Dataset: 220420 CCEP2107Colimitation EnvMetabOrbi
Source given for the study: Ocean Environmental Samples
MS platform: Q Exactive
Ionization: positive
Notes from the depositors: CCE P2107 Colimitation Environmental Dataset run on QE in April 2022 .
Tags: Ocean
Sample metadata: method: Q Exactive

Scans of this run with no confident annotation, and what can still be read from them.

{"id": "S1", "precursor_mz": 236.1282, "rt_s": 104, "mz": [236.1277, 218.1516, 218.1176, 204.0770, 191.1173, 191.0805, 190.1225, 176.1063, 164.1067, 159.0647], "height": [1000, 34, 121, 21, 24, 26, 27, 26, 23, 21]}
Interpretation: Likely formula C13H17NO3 ([M+H]+, ion C13H18NO3+). Estimated probability 0.77.

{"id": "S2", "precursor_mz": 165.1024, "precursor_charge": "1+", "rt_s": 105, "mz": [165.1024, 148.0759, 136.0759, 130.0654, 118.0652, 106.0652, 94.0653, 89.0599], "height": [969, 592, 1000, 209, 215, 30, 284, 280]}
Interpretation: Likely Kynuramine, NCCC(=O)c1ccccc1N (C9H12N2O, [M+H]+). Estimated probability 0.79.
Candidates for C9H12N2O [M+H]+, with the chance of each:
  Kynuramine, NCCC(=O)c1ccccc1N (79%)
  other (21%)

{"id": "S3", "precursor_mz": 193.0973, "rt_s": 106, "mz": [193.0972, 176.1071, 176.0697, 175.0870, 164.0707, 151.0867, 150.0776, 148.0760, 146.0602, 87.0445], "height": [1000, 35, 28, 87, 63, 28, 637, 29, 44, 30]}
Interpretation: Fragments: 175.0870 C10H11N2O+, 164.0707 C9H10NO2+. Best ion formula, uncertain: C10H13N2O2+.

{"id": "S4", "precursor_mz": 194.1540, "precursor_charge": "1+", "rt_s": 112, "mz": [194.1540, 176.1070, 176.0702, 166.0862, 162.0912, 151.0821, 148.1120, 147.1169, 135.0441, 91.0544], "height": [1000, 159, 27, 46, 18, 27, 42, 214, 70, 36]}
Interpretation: Likely formula C12H19NO ([M+H]+, ion C12H20NO+).

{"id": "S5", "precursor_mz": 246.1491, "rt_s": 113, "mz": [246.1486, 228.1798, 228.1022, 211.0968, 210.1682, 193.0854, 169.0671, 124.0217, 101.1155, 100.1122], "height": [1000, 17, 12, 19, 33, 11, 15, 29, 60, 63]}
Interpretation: Likely formula C15H19NO2 ([M+H]+, ion C15H20NO2+).

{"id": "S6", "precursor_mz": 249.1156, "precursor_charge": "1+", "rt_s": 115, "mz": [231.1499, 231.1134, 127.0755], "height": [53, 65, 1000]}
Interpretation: Candidate ion formulas, none certain: C11H21O4S+, score 0.33. Fragments with one fitting formula: 127.0755 C7H11O2+.

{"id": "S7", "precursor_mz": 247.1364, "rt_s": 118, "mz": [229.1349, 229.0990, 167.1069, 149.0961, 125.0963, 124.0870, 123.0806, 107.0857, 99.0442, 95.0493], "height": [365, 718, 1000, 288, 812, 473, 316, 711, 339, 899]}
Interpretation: Candidate ion formulas, none certain: C12H23O3S+, score 0.45. Fragments with one fitting formula: 125.0963 C8H13O+, 99.0442 C5H7O2+.

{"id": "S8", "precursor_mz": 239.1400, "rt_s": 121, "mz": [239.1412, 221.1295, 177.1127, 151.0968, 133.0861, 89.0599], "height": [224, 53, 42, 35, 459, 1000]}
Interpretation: Likely formula C12H18N2O3 ([M+H]+, ion C12H19N2O3+). Estimated probability 0.86.
Candidates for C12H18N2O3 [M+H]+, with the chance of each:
  Secobarbital, C=CCC1(C(C)CCC)C(O)=NC(=O)N=C1O (15%)
  other (85%)

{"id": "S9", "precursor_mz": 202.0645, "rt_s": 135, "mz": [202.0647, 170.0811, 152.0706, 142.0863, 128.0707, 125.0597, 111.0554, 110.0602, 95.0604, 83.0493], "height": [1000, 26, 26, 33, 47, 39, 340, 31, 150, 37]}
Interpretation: Assigned ions: 142.0863 C7H12NO2+, 128.0707 C6H10NO2+, 111.0554 C5H7N2O+, 110.0602 C6H8NO+, 95.0604 C5H7N2+, 83.0493 C5H7O+. Likely formula C7H11N3O2S ([M+H]+, ion C7H12N3O2S+). Estimated probability 0.71.

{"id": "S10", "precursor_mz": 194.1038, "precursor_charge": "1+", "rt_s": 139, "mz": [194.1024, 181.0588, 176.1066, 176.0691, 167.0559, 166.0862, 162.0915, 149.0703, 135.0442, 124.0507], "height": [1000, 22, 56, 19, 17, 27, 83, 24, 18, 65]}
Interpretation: Likely formula C8H11N5O ([M+H]+, ion C8H12N5O+).

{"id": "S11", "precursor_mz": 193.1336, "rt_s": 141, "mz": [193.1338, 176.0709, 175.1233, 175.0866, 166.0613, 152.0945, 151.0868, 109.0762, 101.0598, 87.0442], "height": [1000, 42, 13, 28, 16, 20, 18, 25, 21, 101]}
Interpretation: Ion formula C11H17N2O+; adduct and structure open.

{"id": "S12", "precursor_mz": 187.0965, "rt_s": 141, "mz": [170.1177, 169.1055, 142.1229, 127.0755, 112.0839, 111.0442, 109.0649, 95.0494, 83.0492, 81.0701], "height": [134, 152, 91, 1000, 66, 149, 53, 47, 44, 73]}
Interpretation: Likely formula C9H14O4 ([M+H]+, ion C9H15O4+). Estimated probability 0.80.

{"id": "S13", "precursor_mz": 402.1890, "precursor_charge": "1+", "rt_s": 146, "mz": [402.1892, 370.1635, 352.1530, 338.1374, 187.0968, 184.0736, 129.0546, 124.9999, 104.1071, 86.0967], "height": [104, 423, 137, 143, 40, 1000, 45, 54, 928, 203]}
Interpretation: Peaks explained: 370.1635 C14H29NO8P+, 184.0736 C5H15NO4P+, 104.1071 C5H14NO+, 86.0967 C5H12N+. Likely formula C15H32NO9P ([M+H]+, ion C15H33NO9P+). Estimated probability 0.88.

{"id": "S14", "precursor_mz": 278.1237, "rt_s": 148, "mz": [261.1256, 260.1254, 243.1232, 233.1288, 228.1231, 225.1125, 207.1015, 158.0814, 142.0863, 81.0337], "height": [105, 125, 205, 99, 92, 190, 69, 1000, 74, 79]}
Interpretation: Likely formula C11H19NO7 ([M+H]+, ion C11H20NO7+). Class: Carboxylic acids and derivatives. This scan alone may not settle the call. Estimated probability 0.91.

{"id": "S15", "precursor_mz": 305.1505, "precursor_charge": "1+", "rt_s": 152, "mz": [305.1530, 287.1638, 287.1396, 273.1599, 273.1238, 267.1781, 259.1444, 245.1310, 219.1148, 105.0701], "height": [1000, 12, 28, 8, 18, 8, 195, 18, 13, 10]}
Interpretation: Candidate ion formulas, none certain: C16H21N2O4+, score 0.72. If right, neutral C16H20N2O4, [M+H]+. Mass differences fit H2O to 287.1396, CH2O2 to 259.1444. Fragments with one fitting formula: 105.0701 C8H9+.

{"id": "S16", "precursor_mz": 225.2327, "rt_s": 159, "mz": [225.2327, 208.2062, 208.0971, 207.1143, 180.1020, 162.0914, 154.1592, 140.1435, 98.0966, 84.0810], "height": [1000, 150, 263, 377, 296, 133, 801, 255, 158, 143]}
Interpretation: Likely formula C14H28N2 ([M+H]+, ion C14H29N2+).

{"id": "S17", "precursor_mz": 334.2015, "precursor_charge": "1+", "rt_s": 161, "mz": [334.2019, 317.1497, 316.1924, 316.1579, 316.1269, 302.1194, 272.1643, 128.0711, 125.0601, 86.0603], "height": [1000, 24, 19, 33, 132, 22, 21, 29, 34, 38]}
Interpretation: Likely formula C19H27NO4 ([M+H]+, ion C19H28NO4+). Estimated probability 0.85.

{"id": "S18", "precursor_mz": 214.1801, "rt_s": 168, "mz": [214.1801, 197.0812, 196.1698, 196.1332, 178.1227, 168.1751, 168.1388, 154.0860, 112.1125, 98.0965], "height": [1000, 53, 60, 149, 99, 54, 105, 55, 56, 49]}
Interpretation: Fragments: 196.1698 C12H22NO+, 168.1751 C11H22N+, 168.1388 C10H18NO+, 112.1125 C7H14N+. Likely formula C12H23NO2 ([M+H]+, ion C12H24NO2+). Estimated probability 0.86.

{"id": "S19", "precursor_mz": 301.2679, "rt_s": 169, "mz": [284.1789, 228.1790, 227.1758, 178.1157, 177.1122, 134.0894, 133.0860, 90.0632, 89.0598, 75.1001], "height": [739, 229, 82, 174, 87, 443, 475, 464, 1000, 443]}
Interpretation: Fragments with one fitting formula: 89.0598 C4H9O2+. Possible markers: 89.0598 (polyethylene glycol unit).

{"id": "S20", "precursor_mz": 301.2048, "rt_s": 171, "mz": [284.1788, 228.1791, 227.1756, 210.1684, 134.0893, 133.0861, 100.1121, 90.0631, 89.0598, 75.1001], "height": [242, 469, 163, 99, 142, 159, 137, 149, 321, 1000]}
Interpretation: Mass differences fit NH3 to 284.1788. Fragments with one fitting formula: 100.1121 C6H14N+, 89.0598 C4H9O2+. Possible markers: 89.0598 (polyethylene glycol unit).

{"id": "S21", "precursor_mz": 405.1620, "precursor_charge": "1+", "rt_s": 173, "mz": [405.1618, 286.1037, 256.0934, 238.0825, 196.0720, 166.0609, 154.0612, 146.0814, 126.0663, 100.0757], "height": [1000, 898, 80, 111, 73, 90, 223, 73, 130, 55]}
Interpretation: Candidate ion formulas, none certain: C15H25N4O9+, score 0.47. Fragments with one fitting formula: 166.0609 C7H8N3O2+, 154.0612 C6H8N3O2+, 146.0814 C6H12NO3+, 126.0663 C5H8N3O+, 100.0757 C5H10NO+.

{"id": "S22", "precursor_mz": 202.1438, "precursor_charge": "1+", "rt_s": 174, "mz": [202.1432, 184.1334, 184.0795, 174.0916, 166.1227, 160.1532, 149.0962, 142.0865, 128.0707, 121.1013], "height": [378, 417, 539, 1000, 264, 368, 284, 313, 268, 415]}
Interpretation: Ion formula C10H20NO3+; adduct and structure open. Estimated probability 0.99.

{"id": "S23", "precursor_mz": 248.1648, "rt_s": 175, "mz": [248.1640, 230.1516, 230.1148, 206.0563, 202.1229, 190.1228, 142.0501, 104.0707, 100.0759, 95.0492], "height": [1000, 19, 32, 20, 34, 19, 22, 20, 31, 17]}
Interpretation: Likely formula C15H21NO2 ([M+H]+, ion C15H22NO2+). Estimated probability 0.77.

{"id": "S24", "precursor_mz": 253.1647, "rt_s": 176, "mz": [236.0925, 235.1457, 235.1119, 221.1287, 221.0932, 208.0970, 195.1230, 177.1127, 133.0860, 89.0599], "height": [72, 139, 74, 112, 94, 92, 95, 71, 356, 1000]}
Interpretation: Candidate ion formulas, none certain: C11H25O6+, score 0.42. Fragments with one fitting formula: 89.0599 C4H9O2+. Possible markers: 89.0599 (polyethylene glycol unit).

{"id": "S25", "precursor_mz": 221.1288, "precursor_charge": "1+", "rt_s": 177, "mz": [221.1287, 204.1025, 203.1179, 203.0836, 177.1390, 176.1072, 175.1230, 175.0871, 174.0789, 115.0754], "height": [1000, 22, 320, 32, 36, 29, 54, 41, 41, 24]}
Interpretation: Likely formula C12H16N2O2 ([M+H]+, ion C12H17N2O2+). This scan alone may not settle the call. Estimated probability 0.79.

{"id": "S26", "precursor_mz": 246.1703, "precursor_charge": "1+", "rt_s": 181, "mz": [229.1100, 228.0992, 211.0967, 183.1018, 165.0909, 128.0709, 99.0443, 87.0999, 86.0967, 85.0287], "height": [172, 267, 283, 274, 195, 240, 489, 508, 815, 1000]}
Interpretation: Best ion formula, uncertain: C12H24NO4+. Estimated probability 0.54.

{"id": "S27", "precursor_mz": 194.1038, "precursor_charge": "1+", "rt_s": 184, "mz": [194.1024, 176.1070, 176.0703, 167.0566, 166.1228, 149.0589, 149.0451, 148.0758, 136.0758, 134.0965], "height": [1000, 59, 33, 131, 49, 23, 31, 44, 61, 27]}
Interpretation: Best ion formula, uncertain: C8H12N5O+.

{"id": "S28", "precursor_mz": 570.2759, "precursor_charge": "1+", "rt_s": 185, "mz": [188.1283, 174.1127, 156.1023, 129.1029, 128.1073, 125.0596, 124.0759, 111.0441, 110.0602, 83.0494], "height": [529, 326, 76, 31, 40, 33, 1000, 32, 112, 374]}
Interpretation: Best ion formula, uncertain: C24H44NO14+. Estimated probability 0.63.

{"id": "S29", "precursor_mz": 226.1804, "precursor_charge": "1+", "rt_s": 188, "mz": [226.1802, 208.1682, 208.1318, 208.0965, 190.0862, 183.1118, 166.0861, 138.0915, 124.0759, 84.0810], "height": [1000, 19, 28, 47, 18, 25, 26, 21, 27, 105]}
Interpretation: Peaks explained: 138.0915 C8H12NO+, 124.0759 C7H10NO+, 84.0810 C5H10N+. Likely formula C13H23NO2 ([M+H]+, ion C13H24NO2+).

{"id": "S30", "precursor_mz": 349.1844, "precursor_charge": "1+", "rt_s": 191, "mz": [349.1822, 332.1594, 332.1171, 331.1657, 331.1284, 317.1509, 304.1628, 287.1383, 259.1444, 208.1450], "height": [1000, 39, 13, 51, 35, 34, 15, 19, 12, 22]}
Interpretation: Mass differences fit CH3NO to 304.1628.
